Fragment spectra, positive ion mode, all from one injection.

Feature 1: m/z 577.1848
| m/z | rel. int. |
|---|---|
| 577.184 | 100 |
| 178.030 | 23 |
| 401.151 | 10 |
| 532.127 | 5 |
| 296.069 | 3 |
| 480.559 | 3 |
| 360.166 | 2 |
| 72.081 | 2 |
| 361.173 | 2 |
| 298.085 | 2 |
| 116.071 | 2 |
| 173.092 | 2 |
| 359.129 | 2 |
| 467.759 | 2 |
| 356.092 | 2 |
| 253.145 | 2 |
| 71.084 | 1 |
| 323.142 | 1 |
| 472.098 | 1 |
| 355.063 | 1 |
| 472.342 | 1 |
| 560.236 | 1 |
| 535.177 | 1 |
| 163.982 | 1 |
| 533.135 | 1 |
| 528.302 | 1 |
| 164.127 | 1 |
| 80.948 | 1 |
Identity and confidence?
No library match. No formula scored well. Mass differences fit C2H7N to 532.127, C6H8O6 to 401.151. Small ions: 173.092 C7H13N2O3+, 72.081 C4H10N+.

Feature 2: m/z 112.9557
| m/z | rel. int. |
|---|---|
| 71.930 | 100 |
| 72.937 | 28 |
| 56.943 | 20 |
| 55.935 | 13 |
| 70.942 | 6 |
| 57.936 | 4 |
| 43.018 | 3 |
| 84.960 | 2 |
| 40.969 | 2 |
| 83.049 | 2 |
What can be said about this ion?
Reads as inorganic or metal-containing ion. (p = 0.80).

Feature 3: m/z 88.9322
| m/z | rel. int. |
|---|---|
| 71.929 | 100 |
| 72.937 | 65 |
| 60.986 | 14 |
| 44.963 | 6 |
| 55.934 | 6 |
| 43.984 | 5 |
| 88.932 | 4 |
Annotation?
Reads as inorganic or metal-containing ion. (p = 0.80).

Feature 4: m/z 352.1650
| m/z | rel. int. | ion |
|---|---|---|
| 159.091 | 100 | C10H11N2+ |
| 144.081 | 48 | C10H10N+ |
| 130.065 | 27 | C9H8N+ |
| 335.138 | 24 | C20H19N2O3+ loss of NH3 |
| 170.057 | 20 |  |
| 132.079 | 16 | C9H10N+ |
| 160.092 | 14 |  |
| 69.070 | 11 | C5H9+ |
| 307.142 | 8 |  |
| 146.059 | 7 | C9H8NO+ |
| 85.063 | 6 |  |
| 296.804 | 6 |  |
| 87.099 | 6 |  |
| 123.080 | 5 | C8H11O+ |
| 160.073 | 5 |  |
| 120.082 | 5 |  |
| 336.130 | 5 |  |
| 188.069 | 5 |  |
| 131.070 | 4 |  |
| 142.089 | 4 |  |
| 262.889 | 4 |  |
| 234.126 | 4 | C17H16N+ |
| 84.042 | 4 |  |
| 251.788 | 4 |  |
| 192.066 | 3 |  |
| 55.018 | 3 |  |
| 187.082 | 3 |  |
| 70.065 | 3 |  |
Which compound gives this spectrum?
Likely Trp-Phe, NC(Cc1c[nH]c2ccccc12)C(=O)NC(Cc1ccccc1)C(=O)O or a close isomer (C20H21N3O3, [M+H]+). (p = 0.89).
Chance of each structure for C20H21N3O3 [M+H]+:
  89% Trp-Phe, NC(Cc1c[nH]c2ccccc12)C(=O)NC(Cc1ccccc1)C(=O)O
  11% not listed

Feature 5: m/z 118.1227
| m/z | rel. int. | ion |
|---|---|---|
| 59.073 | 100 |  |
| 58.066 | 81 | C3H8N+ loss of C3H8O |
| 44.050 | 29 | C2H6N+ loss of C4H10O |
| 72.081 | 28 | C4H10N+ loss of C2H6O |
| 100.112 | 22 | C6H14N+ loss of H2O |
| 72.936 | 15 |  |
| 45.034 | 14 |  |
| 118.122 | 10 | C6H16NO+ precursor |
| 74.096 | 6 | C4H12N+ loss of C2H4O |
| 91.054 | 4 |  |
| 71.930 | 4 |  |
| 55.054 | 3 |  |
| 46.988 | 3 |  |
| 67.935 | 2 |  |
What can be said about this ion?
Likely N,N-Diethylethanolamine, CCN(CC)CCO (C6H15NO, [M+H]+). (p = 0.79).
Chance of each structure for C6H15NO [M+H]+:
  79% N,N-Diethylethanolamine, CCN(CC)CCO
  21% not listed

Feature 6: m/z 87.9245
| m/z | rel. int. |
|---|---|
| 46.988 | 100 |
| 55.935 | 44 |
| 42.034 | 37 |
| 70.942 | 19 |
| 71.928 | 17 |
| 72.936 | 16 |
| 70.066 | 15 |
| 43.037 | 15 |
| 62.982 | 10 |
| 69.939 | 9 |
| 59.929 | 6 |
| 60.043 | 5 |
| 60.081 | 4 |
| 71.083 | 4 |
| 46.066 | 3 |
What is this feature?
Reads as inorganic or metal-containing ion. (p = 0.80).

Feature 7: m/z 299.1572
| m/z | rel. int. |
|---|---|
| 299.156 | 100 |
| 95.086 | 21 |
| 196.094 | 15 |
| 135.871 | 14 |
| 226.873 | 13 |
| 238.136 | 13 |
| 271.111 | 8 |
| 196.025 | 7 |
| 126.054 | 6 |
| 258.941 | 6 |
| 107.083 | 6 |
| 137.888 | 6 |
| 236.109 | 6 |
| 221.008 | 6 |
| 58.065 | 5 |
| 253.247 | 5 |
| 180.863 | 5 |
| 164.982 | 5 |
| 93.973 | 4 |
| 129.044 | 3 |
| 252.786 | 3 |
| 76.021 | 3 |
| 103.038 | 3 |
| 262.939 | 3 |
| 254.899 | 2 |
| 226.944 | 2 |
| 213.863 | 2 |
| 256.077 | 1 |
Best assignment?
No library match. No formula scored well. Small ions: 58.065 C3H8N+.

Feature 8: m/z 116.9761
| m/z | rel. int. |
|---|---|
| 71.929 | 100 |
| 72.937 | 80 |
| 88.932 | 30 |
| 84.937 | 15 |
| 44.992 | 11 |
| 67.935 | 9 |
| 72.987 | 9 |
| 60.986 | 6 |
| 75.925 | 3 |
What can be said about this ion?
Reads as inorganic or metal-containing ion. (p = 0.80).

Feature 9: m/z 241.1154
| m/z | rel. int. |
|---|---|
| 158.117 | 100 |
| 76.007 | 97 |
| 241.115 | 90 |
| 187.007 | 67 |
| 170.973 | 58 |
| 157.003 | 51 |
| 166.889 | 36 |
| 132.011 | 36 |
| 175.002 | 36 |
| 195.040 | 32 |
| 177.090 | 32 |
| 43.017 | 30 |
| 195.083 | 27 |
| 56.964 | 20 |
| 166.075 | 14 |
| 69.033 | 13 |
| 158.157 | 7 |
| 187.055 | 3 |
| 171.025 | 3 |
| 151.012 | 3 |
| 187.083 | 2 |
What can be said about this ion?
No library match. No formula scored well. Small ions: 158.117 C8H16NO2+, 69.033 C4H5O+, 43.017 C2H3O+.

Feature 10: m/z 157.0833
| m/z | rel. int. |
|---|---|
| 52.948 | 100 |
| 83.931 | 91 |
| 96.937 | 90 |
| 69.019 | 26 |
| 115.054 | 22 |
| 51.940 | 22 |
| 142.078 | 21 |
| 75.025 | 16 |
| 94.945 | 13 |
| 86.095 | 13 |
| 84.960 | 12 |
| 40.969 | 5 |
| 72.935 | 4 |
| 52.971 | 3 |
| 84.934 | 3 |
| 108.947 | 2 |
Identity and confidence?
Reads as inorganic or metal-containing ion. (p = 0.80).

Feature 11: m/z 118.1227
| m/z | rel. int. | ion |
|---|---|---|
| 59.073 | 100 |  |
| 58.065 | 74 | C3H8N+ loss of C3H8O |
| 72.081 | 41 | C4H10N+ loss of C2H6O |
| 44.050 | 38 | C2H6N+ loss of C4H10O |
| 100.112 | 26 | C6H14N+ loss of H2O |
| 45.034 | 21 | C2H5O+ loss of C4H11N |
| 72.936 | 19 |  |
| 74.097 | 13 | C4H12N+ loss of C2H4O |
| 91.054 | 13 |  |
| 73.937 | 12 |  |
| 46.065 | 11 | C2H8N+ loss of C4H8O |
| 118.123 | 10 | C6H16NO+ precursor |
| 71.930 | 9 |  |
| 67.936 | 8 |  |
| 76.932 | 5 |  |
| 59.931 | 4 |  |
| 86.936 | 4 |  |
| 68.944 | 3 |  |
| 102.053 | 2 |  |
| 103.051 | 2 |  |
| 55.934 | 2 |  |
| 56.049 | 2 |  |
| 65.038 | 2 |  |
| 88.931 | 2 |  |
Which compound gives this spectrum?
Likely N,N-Diethylethanolamine, CCN(CC)CCO (C6H15NO, [M+H]+). (p = 0.78).
Chance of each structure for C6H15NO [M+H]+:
  78% N,N-Diethylethanolamine, CCN(CC)CCO
  22% not listed

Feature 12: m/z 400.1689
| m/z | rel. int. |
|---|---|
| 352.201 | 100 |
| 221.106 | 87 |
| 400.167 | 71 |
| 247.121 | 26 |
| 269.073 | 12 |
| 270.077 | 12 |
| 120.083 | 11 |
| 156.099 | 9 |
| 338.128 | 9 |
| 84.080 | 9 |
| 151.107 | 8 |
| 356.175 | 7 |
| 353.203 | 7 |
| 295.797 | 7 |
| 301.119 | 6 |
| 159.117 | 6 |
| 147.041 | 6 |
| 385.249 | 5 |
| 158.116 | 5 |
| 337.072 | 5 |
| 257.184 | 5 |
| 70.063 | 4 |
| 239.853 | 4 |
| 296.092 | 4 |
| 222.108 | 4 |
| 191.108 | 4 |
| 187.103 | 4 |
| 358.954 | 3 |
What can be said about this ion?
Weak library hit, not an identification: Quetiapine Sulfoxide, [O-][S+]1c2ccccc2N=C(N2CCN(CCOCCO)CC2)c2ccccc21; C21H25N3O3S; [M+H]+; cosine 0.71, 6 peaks. No formula scored well. Small ions: 159.117 C12H15+, 151.107 C5H15N2O3+.

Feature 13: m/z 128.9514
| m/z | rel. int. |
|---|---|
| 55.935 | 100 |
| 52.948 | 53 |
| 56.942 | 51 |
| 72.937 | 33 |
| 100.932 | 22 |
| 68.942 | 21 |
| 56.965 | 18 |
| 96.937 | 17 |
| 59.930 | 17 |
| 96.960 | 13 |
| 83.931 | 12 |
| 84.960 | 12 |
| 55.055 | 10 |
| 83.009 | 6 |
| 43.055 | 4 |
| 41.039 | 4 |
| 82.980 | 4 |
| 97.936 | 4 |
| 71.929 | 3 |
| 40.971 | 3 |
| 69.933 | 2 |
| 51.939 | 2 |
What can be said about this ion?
Reads as inorganic or metal-containing ion. (p = 0.80).

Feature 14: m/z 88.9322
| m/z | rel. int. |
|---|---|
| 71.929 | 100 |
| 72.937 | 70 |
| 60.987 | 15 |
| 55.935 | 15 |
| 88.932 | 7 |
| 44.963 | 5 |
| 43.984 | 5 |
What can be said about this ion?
Reads as inorganic or metal-containing ion. (p = 0.80).

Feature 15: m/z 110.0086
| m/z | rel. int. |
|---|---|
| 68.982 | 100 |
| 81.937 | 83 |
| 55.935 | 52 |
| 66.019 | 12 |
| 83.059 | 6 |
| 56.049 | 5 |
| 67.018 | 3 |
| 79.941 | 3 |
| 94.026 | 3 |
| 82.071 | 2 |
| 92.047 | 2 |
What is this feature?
Reads as inorganic or metal-containing ion. (p = 0.80).

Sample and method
Sample origin: Homo sapiens
MS platform: 6545 Q-TOF LC/MS
Study: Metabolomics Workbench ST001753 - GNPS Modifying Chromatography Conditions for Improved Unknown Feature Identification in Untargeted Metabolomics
